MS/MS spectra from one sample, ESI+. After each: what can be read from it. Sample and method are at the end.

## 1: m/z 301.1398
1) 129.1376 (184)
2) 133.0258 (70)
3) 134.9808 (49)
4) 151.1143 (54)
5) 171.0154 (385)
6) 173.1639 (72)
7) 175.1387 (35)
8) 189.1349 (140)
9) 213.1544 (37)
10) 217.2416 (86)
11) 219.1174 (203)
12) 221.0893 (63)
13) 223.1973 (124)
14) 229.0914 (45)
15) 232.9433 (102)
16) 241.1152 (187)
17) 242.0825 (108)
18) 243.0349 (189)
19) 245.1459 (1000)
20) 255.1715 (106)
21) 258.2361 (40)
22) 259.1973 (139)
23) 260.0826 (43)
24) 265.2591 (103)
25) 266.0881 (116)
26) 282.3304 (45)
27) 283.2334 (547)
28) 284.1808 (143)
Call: Tentative composition C16H22NaO4+. This scan alone may not settle the call. Observed at 1587 s.

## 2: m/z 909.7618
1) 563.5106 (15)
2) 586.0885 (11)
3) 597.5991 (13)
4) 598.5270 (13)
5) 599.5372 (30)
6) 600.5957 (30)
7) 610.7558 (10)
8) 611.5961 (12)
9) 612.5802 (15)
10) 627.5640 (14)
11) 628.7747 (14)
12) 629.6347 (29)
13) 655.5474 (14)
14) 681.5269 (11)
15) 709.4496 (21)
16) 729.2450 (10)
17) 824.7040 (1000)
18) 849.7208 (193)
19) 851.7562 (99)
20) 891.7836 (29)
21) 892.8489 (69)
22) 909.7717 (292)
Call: Tentative composition C57H101N2O6+. This ion alone may not settle the call. Observed at 1588 s.

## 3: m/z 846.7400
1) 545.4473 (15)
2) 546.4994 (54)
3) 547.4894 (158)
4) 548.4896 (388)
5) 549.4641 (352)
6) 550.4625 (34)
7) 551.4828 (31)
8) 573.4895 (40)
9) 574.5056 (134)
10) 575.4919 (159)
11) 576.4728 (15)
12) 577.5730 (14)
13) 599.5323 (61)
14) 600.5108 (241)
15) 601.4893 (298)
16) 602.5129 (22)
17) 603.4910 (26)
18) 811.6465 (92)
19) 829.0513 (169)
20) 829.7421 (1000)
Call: Tentative composition C53H98NO6+. The selected precursor is its M+2 isotope peak. Observed at 1593 s.

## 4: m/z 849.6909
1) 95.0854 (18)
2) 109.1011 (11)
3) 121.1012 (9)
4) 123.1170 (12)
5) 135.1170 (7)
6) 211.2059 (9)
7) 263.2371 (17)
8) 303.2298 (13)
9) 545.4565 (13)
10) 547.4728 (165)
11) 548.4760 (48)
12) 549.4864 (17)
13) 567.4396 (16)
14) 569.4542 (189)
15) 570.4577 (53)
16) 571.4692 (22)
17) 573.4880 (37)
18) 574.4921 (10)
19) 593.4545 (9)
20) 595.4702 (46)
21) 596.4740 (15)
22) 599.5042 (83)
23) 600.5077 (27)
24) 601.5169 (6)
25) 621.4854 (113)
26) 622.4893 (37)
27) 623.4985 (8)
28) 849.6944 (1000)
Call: Tentative composition C53H94NaO6+. Observed at 1594 s.
Fragment ions: 95.0854 = C7H11+; 109.1011 = C8H13+; 121.1012 = C9H13+; 123.1170 = C9H15+; 211.2059 = C14H27O+; 263.2371 = C18H31O+; 303.2298 = C18H32NaO2+; 547.4728 = C35H63O4+; 593.4545 = C37H62NaO4+; 599.5042 = C39H67O4+; 621.4854 = C39H66NaO4+; 623.4985 = C39H68NaO4+; 849.6944 = C53H94NaO6+ precursor

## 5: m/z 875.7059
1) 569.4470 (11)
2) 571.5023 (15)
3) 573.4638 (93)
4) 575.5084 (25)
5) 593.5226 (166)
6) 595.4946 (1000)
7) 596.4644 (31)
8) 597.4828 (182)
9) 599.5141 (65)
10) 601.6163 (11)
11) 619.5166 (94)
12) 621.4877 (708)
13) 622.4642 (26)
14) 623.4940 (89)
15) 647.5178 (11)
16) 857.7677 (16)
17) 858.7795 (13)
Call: Tentative composition C55H96NaO6+. This scan alone may not settle the call. Estimated probability 0.69. Observed at 1598 s.
Fragment ions: 573.4638 = C38H62NaO2+; 595.4946 = C36H67O6+; 597.4828 = C37H66NaO4+; 599.5141 = C41H68NaO+

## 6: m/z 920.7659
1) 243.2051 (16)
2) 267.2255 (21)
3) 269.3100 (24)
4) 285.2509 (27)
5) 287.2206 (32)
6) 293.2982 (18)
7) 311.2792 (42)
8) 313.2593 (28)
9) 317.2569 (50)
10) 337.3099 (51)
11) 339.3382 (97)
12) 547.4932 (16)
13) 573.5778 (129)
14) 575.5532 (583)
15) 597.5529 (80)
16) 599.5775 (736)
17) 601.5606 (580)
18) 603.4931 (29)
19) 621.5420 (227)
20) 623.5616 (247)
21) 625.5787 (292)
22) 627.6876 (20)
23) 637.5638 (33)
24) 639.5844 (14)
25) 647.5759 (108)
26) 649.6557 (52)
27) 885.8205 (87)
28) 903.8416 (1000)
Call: Tentative composition C59H102NO6+. Estimated probability 0.78. Observed at 1601 s.
Fragment ions: 337.3099 = C22H41O2+; 575.5532 = C42H71+; 599.5775 = C41H75O2+; 621.5420 = C39H73O5+; 623.5616 = C39H75O5+; 647.5759 = C45H75O2+

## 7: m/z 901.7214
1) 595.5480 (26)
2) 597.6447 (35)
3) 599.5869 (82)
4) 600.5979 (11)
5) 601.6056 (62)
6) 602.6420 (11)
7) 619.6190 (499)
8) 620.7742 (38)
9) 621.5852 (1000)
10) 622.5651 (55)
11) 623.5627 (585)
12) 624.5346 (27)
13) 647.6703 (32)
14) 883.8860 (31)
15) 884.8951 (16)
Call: Composition C57H98NaO6+; not identified further. This scan alone may not settle the call. Estimated probability 0.96. Observed at 1604 s.
Fragment ions: 619.6190 = C45H79+; 623.5627 = C39H75O5+

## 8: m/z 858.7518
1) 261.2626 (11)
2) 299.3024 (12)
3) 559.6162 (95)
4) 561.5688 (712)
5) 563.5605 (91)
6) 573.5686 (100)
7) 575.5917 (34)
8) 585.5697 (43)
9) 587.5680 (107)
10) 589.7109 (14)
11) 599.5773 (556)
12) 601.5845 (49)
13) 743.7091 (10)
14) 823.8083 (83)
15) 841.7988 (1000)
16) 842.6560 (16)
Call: Tentative composition C54H100NO6+. This scan alone may not settle the call. Observed at 1610 s.

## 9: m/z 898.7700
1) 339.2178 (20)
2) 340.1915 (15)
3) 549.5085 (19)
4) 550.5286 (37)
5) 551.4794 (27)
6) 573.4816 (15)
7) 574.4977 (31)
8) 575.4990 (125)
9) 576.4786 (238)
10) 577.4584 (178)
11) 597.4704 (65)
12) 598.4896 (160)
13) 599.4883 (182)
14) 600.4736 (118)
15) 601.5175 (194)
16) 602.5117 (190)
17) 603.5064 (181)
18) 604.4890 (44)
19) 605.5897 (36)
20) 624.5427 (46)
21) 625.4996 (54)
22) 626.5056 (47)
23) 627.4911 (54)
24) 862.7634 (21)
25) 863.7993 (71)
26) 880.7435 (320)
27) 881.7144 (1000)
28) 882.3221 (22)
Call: Tentative composition C57H102NO6+. The selected precursor is its M+2 isotope peak. Observed at 1611 s.

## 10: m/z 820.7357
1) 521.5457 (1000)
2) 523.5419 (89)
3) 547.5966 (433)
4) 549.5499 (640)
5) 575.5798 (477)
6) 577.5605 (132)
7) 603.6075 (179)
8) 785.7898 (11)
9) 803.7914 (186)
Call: Tentative composition C51H98NO6+. This scan alone may not settle the call. Observed at 1617 s.

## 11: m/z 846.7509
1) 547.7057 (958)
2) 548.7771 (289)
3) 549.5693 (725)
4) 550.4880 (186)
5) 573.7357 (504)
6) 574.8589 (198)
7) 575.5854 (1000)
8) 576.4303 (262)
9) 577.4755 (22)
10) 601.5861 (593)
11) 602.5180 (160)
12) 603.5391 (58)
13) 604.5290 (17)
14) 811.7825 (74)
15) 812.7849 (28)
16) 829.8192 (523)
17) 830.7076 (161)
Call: Tentative composition C53H100NO6+. This scan alone may not settle the call. Observed at 1617 s.

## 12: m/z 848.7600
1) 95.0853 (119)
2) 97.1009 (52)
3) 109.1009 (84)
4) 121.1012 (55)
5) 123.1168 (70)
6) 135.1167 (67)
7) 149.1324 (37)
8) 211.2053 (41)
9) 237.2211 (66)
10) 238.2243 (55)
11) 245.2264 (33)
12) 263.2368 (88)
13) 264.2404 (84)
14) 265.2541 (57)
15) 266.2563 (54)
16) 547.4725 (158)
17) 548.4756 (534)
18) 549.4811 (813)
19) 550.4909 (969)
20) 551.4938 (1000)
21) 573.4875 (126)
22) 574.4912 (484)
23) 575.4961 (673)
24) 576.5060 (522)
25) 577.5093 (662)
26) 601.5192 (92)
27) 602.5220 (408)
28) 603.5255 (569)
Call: Tentative composition C53H100NO6+. The selected precursor is its M+2 isotope peak. Observed at 1619 s.

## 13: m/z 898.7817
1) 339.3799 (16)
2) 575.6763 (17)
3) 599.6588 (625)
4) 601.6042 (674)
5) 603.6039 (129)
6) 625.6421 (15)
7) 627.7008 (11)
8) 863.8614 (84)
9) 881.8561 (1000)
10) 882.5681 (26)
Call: Composition C57H104NO6+; not identified further. This scan alone may not settle the call. Observed at 1628 s.

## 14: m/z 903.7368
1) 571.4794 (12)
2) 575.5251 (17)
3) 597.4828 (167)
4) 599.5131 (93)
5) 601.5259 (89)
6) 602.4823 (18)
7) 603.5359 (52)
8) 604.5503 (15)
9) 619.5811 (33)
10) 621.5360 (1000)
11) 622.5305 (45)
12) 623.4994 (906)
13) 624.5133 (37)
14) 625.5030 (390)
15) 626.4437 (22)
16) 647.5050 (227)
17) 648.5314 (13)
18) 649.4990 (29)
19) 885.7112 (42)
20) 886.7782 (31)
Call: Composition C57H100NaO6+; not identified further. This scan alone may not settle the call. Observed at 1632 s.

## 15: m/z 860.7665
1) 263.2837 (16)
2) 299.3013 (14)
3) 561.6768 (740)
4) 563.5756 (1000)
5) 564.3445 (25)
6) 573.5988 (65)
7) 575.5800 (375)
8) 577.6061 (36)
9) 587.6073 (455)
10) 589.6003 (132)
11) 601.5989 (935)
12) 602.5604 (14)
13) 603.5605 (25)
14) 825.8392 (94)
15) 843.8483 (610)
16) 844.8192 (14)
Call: Tentative composition C54H102NO6+. This scan alone may not settle the call. Observed at 1635 s.

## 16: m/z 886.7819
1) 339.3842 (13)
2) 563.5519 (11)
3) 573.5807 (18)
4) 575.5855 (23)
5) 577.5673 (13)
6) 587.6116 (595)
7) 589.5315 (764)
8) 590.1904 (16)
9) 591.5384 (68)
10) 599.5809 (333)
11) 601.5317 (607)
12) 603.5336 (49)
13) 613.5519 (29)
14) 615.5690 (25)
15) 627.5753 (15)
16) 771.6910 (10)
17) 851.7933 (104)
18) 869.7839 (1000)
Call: Composition C56H104NO6+; not identified further. This scan alone may not settle the call. Observed at 1638 s.

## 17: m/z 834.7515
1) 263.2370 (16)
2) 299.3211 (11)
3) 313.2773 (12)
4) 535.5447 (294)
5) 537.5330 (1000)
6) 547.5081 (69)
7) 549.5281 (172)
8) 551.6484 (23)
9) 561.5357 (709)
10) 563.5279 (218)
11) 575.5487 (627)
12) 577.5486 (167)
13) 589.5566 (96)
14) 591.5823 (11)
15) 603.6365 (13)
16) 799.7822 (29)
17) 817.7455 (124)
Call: Tentative composition C52H100NO6+. Observed at 1639 s.

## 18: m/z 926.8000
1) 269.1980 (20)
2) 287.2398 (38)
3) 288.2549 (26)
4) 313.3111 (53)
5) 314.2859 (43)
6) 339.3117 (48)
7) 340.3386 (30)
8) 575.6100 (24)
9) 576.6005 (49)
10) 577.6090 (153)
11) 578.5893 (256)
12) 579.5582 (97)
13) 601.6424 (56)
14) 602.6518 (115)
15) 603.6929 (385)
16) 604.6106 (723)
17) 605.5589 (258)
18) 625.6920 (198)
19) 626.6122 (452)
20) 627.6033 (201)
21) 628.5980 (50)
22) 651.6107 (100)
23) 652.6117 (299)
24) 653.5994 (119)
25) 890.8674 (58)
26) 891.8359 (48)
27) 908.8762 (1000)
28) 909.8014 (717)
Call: Tentative composition C59H106NO6+. The selected precursor is its M+2 isotope peak. Observed at 1641 s.

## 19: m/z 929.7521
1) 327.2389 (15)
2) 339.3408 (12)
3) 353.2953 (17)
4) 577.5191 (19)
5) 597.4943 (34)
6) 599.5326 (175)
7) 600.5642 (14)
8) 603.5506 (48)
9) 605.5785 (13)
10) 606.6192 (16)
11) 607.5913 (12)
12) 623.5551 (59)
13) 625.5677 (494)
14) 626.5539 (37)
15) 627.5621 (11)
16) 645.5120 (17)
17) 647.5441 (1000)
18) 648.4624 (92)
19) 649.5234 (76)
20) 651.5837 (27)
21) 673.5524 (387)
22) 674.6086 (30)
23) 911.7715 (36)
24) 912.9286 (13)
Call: Composition C59H102NaO6+; not identified further. This scan alone may not settle the call. Observed at 1642 s.

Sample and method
Sample origin: Homo sapiens
MS platform: LTQ Velos ETD
Material: blood plasma
Method: LC-MS/MS lipidomics positive mode
Clinical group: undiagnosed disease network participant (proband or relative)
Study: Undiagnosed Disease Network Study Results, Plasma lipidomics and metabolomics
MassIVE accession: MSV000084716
